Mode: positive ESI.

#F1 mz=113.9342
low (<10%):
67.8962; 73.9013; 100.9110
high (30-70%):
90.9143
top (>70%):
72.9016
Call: Reads as inorganic or metal-containing ion. RT 12.5 min.

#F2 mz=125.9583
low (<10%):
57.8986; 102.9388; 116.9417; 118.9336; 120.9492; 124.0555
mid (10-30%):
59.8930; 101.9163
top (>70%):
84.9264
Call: Reads as inorganic or metal-containing ion. RT 12.3 min.

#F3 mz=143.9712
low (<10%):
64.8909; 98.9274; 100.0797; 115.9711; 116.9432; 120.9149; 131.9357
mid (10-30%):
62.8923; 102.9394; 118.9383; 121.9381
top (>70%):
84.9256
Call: Reads as inorganic or metal-containing ion. RT 12.3 min.

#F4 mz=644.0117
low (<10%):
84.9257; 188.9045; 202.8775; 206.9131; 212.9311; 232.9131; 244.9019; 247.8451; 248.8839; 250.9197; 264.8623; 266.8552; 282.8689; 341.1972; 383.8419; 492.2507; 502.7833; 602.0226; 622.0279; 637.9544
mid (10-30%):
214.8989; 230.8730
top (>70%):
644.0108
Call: Reads as inorganic or metal-containing ion. RT 12.5 min.

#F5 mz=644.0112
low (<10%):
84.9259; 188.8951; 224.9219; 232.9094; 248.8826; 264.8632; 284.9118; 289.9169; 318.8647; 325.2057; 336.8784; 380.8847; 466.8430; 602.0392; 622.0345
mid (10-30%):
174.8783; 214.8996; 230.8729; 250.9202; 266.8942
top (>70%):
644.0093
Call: Reads as inorganic or metal-containing ion. A better scan would help confirm this. RT 12.4 min.

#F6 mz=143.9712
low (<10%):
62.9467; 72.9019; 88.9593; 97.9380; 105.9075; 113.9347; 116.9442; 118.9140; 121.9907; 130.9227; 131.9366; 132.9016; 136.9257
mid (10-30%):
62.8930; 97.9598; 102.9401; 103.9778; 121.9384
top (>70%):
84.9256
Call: Reads as inorganic or metal-containing ion. RT 12.4 min.

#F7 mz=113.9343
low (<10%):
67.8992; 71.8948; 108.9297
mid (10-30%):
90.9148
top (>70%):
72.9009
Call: Reads as inorganic or metal-containing ion. RT 12.5 min.

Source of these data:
The study covers: Sarcophyton glaucum, Sarcophyton trocheliophorum
Acquired on: maXis
Preparation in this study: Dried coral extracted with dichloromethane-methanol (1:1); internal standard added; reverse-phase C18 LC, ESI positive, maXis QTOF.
Method: C18 reverse phase, ESI positive, maXis
Title: Sarcophyton coral samples from Palau
MassIVE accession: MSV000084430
